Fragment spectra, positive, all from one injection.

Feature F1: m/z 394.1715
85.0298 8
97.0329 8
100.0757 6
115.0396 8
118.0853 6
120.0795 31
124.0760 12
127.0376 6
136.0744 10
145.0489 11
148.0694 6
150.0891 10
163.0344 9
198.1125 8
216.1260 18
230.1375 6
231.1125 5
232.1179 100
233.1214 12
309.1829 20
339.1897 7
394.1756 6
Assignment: Tentatively CC(C)C(C#N)OC1OC(COC2OCC(O)(CO)C2O)C(O)C(O)C1O or a related isomer (C16H27NO10, [M+H]+). Confidence 0.52. Elutes at 83 s.
Fragment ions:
- 100.0757: C5H10NO+
- 115.0396: C5H7O3+
- 124.0760: C7H10NO+
- 145.0489: C6H9O4+
- 198.1125: C10H16NO3+
- 232.1179: C10H18NO5+
- 394.1756: C16H28NO10+ (precursor)
Possible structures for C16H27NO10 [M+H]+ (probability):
- CC(C)C(C#N)OC1OC(COC2OCC(O)(CO)C2O)C(O)C(O)C1O: 0.52
- something else: 0.48

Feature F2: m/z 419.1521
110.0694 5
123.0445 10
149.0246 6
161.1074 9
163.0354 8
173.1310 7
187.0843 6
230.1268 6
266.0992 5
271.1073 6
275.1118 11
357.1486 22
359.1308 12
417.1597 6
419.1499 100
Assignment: Losses from the precursor: C2H4O2 to 359.1308. Small ions: 161.1074 C10H13N2+, 123.0445 C7H7O2+. Elutes at 88 s.

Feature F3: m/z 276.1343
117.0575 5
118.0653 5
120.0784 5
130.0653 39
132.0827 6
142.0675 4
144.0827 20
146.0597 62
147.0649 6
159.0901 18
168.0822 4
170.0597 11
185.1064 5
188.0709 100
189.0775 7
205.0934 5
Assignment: [M+H]+ of C14H17N3O3; probably Alanyl-tryptophan, CC(N)C(=O)NC(Cc1c[nH]c2ccccc12)C(=O)O or a near isomer. Confidence 0.71. Elutes at 93 s.
Fragment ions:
- 118.0653: C8H8N+
- 130.0653: C9H8N+
- 146.0597: C9H8NO+
- 170.0597: C11H8NO+
- 188.0709: C11H10NO2+ loss of C3H8N2O
Possible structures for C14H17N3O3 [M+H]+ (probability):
- Alanyl-tryptophan, CC(N)C(=O)NC(Cc1c[nH]c2ccccc12)C(=O)O: 0.71
- something else: 0.29

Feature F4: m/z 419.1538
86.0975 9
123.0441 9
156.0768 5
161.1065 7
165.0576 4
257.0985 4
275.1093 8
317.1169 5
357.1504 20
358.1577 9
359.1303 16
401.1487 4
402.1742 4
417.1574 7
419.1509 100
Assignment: Small ions: 156.0768 C6H10N3O2+, 123.0441 C7H7O2+. Elutes at 94 s.

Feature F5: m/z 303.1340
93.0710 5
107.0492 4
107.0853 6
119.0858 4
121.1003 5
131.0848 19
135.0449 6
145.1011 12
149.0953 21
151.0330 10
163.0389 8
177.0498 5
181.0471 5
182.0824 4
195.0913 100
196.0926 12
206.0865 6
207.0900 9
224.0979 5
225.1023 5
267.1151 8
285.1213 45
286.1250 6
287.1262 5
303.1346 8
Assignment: Tentative composition C16H19N2O4+. This spectrum alone may not be enough to confirm it. Confidence 0.61. Elutes at 154 s.
Fragment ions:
- 107.0492: C7H7O+
- 107.0853: C8H11+
- 119.0858: C9H11+
- 121.1003: C9H13+
- 131.0848: C10H11+
- 135.0449: C8H7O2+
- 145.1011: C11H13+
- 149.0953: C10H13O+
- 163.0389: C9H7O3+
- 195.0913: C13H11N2+
- 225.1023: C14H13N2O+ loss of C2H6O3
- 303.1346: C16H19N2O4+ (precursor)
Possible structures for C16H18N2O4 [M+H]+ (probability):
- Aspergillspin B, OCC(O)C(O)CC(O)c1nccc2c1[nH]c1ccccc12: 0.29
- something else: 0.71

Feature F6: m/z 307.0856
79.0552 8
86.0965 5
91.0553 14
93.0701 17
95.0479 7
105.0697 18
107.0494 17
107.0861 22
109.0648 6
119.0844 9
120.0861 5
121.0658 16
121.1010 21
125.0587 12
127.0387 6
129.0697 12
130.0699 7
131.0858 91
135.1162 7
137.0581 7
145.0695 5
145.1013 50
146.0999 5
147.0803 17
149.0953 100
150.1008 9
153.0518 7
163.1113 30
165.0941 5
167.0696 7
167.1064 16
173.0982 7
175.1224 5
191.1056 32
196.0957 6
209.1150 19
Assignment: Tentative composition C12H19O7S+. Confidence 0.55. Elutes at 155 s.
Fragment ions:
- 79.0552: C6H7+
- 93.0701: C7H9+
- 105.0697: C8H9+
- 107.0494: C7H7O+
- 107.0861: C8H11+
- 109.0648: C7H9O+
- 121.0658: C8H9O+
- 121.1010: C9H13+
- 127.0387: C6H7O3+
- 129.0697: C10H9+
- 131.0858: C10H11+
- 135.1162: C10H15+
- 145.1013: C11H13+
- 147.0803: C10H11O+
- 149.0953: C10H13O+
- 163.1113: C11H15O+
- 167.0696: C9H11O3+
- 167.1064: C10H15O2+
Possible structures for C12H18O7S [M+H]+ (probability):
- Sulfo jasmonate, O=C(O)CC1CCC(=O)C1CC=CCCOS(=O)(=O)O: 0.23
- CC(C=CCC1C(=O)CCC1CC(=O)O)OS(=O)(=O)O: 0.06
- something else: 0.71

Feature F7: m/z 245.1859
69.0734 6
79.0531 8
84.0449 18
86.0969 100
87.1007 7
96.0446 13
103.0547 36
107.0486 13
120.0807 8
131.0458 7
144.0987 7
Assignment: Tentatively H-Leu-Ile-OH, CCC(C)C(NC(=O)C(N)CC(C)C)C(=O)O or a related isomer (C12H24N2O3, [M+H]+). Confidence 0.62. Elutes at 163 s.
Fragment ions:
- 84.0449: C4H6NO+
- 86.0969: C5H12N+
- 96.0446: C5H6NO+
- 103.0547: C8H7+
- 107.0486: C7H7O+
- 120.0807: C8H10N+
- 131.0458: C4H7N2O3+
Possible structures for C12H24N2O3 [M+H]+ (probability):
- H-Leu-Ile-OH, CCC(C)C(NC(=O)C(N)CC(C)C)C(=O)O: 0.25
- Leucylleucine, CC(C)CC(N)C(=O)NC(CC(C)C)C(=O)O: 0.08
- Isoleucylisoleucine, CCC(C)C(N)C(=O)NC(C(=O)O)C(C)CC: 0.05
- H-Ile-Leu-OH, CCC(C)C(N)C(=O)NC(CC(C)C)C(=O)O: 0.04
- something else: 0.58

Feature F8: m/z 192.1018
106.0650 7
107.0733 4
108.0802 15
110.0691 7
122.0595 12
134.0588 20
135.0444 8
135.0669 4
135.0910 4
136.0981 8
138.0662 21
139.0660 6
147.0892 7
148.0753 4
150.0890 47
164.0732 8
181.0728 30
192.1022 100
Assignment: Tentative composition C11H14NO2+. This spectrum alone may not be enough to confirm it. Elutes at 163 s.

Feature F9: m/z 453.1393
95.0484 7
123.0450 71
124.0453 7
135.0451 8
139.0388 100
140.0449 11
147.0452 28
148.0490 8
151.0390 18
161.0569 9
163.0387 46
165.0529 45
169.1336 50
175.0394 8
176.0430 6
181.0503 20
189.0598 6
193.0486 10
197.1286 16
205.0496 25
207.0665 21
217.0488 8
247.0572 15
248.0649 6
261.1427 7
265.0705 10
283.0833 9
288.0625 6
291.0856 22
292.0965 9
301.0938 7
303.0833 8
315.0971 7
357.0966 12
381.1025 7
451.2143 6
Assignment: Tentatively Catechin 7-O-glucopyranoside, OCC1OC(Oc2cc(O)c3c(c2)OC(c2ccc(O)c(O)c2)C(O)C3)C(O)C(O)C1O or a related isomer (C21H24O11, [M+H]+). Confidence 0.51. Elutes at 164 s.
Fragment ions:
- 95.0484: C6H7O+
- 123.0450: C7H7O2+
- 135.0451: C8H7O2+
- 139.0388: C7H7O3+
- 147.0452: C9H7O2+
- 151.0390: C8H7O3+
- 163.0387: C9H7O3+
- 175.0394: C10H7O3+
- 181.0503: C9H9O4+
- 205.0496: C11H9O4+
- 207.0665: C11H11O4+
- 217.0488: C12H9O4+
- 265.0705: C13H13O6+
- 291.0856: C15H15O6+
- 357.0966: C19H17O7+ loss of C2H8O4
Possible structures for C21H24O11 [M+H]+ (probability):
- Catechin 7-O-glucopyranoside, OCC1OC(Oc2cc(O)c3c(c2)OC(c2ccc(O)c(O)c2)C(O)C3)C(O)C(O)C1O: 0.09
- Catechin-5-O-glucoside, OCC1OC(Oc2cc(O)cc3c2CC(O)C(c2ccc(O)c(O)c2)O3)C(O)C(O)C1O: 0.05
- something else: 0.86

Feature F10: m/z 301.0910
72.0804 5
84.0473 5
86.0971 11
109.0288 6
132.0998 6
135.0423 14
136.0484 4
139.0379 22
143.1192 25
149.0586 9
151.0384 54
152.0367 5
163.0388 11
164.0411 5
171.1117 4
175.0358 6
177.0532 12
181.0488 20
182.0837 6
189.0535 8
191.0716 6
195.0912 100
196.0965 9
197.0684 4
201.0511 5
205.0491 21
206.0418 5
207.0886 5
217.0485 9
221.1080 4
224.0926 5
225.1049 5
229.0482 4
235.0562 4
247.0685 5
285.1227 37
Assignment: Losses from the precursor: C6H10O5 to 139.0379. Small ions: 109.0288 C6H5O2+, 86.0971 C5H12N+, 72.0804 C4H10N+. Elutes at 166 s.

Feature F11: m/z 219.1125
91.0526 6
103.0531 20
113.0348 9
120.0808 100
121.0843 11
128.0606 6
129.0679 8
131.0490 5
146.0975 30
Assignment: Ion C12H15N2O2+, likely [M+H]+ of C12H14N2O2; structure open. Likely class: Carboxylic acids and derivatives. This scan alone may not settle the call. Confidence 0.92. Elutes at 171 s.
Fragment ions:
- 113.0348: C4H5N2O2+
- 120.0808: C8H10N+ loss of C4H5NO2
- 131.0490: C9H7O+ loss of C3H8N2O
- 146.0975: C10H12N+ loss of C2H3NO2
Possible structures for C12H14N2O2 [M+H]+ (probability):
- Cyclo(L-Phe-Ala), CC1NC(=O)C(Cc2ccccc2)NC1=O: 0.14
- something else: 0.86

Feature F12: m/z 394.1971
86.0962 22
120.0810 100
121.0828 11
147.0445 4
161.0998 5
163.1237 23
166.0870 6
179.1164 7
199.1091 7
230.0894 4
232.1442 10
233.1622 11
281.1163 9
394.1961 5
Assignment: Ion C19H28N3O6+, likely [M+H]+ of C19H27N3O6; structure open. Confidence 0.94. Elutes at 173 s.
Fragment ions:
- 86.0962: C5H12N+
- 120.0810: C8H10N+
- 147.0445: C9H7O2+
- 163.1237: C10H15N2+
- 166.0870: C9H12NO2+
- 232.1442: C13H18N3O+
- 394.1961: C19H28N3O6+ (precursor)
Possible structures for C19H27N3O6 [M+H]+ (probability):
- Leu-Phe-Asp, CC(C)CC(N)C(=O)NC(Cc1ccccc1)C(=O)NC(CC(=O)O)C(=O)O: 0.18
- Ile-Phe-Asp, CCC(C)C(N)C(=O)NC(Cc1ccccc1)C(=O)NC(CC(=O)O)C(=O)O: 0.05
- something else: 0.77

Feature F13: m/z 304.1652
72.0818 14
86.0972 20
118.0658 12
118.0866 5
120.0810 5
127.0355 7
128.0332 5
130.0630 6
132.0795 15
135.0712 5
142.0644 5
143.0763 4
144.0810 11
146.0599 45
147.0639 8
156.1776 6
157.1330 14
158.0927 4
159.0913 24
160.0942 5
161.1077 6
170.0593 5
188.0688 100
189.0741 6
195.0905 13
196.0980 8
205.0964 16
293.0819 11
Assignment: Ion formula C16H22N3O3+; adduct and structure open. Confidence 0.99. Elutes at 175 s.
Fragment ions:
- 72.0818: C4H10N+
- 86.0972: C5H12N+
- 118.0658: C8H8N+
- 118.0866: C5H12NO2+
- 120.0810: C8H10N+
- 142.0644: C10H8N+
- 144.0810: C10H10N+
- 146.0599: C9H8NO+
- 157.1330: C8H17N2O+
- 158.0927: C6H12N3O2+
- 159.0913: C10H11N2+
- 161.1077: C10H13N2+
- 170.0593: C11H8NO+
- 196.0980: C10H14NO3+
- 205.0964: C11H13N2O2+ loss of C5H9NO

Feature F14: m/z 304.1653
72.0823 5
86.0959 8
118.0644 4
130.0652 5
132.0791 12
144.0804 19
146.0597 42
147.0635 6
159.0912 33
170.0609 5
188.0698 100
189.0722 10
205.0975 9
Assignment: Tentatively Val-trp, CC(C)C(N)C(=O)NC(Cc1c[nH]c2ccccc12)C(=O)O or a related isomer (C16H21N3O3, [M+H]+). Likely class: Carboxylic acids and derivatives. Confidence 0.62. Elutes at 177 s.
Fragment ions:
- 86.0959: C5H12N+
- 118.0644: C8H8N+
- 130.0652: C9H8N+
- 144.0804: C10H10N+
- 146.0597: C9H8NO+
- 159.0912: C10H11N2+
- 170.0609: C11H8NO+
- 188.0698: C11H10NO2+
- 205.0975: C11H13N2O2+ loss of C5H9NO
Possible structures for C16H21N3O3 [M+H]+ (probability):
- Val-trp, CC(C)C(N)C(=O)NC(Cc1c[nH]c2ccccc12)C(=O)O: 0.62
- 2-(2-aminopentanoylamino)-3-(1H-indol-3-yl)propanoic acid, CCCC(N)C(=O)NC(Cc1c[nH]c2ccccc12)C(=O)O: 0.07
- tryptophylvaline, CC(C)C(NC(=O)C(N)Cc1c[nH]c2ccccc12)C(=O)O: 0.04
- something else: 0.27

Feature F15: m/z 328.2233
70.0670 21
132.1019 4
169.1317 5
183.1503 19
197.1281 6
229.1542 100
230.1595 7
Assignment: Tentatively Diprotin B, CC(C)CC(NC(=O)C1CCCN1C(=O)C(N)C(C)C)C(=O)O or a related isomer (C16H29N3O4, [M+H]+). Likely class: Carboxylic acids and derivatives. Confidence 0.52. Elutes at 180 s.
Fragment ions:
- 132.1019: C6H14NO2+
- 183.1503: C10H19N2O+
- 197.1281: C10H17N2O2+
- 229.1542: C11H21N2O3+ loss of C5H9NO
Possible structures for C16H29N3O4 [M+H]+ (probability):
- Diprotin B, CC(C)CC(NC(=O)C1CCCN1C(=O)C(N)C(C)C)C(=O)O: 0.30
- CCC(C)C(NC(=O)C1CCCN1C(=O)C(N)C(C)C)C(=O)O: 0.11
- something else: 0.59

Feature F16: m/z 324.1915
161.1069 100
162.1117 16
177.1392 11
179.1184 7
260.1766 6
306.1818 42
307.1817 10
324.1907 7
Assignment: Tentative composition C16H26N3O4+. This spectrum alone may not be enough to confirm it. Confidence 0.56. Elutes at 186 s.
Fragment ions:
- 161.1069: C10H13N2+
- 177.1392: C11H17N2+
- 179.1184: C10H15N2O+
- 260.1766: C15H22N3O+ loss of CH2O2 + H2O
- 306.1818: C16H24N3O3+ loss of H2O
- 324.1907: C16H26N3O4+ (precursor)

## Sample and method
Source given for the study: food metagenome
MS platform: maXis
Study design: Grain, plant, animal-feed and complex food samples from the Global FoodOmics project were profiled by untargeted LC-MS/MS. The design is a survey of many different foods with no intervention.
Extract: ethanol
Material: Milk_chocolate_candy_plain
Method: C18 RP-UHPLC, positive mode LC-MS/MS, Bruker maXis Impact
Food description: aztec chocolate dome
Project: GFOP - Food - Plate22 grain complex
MassIVE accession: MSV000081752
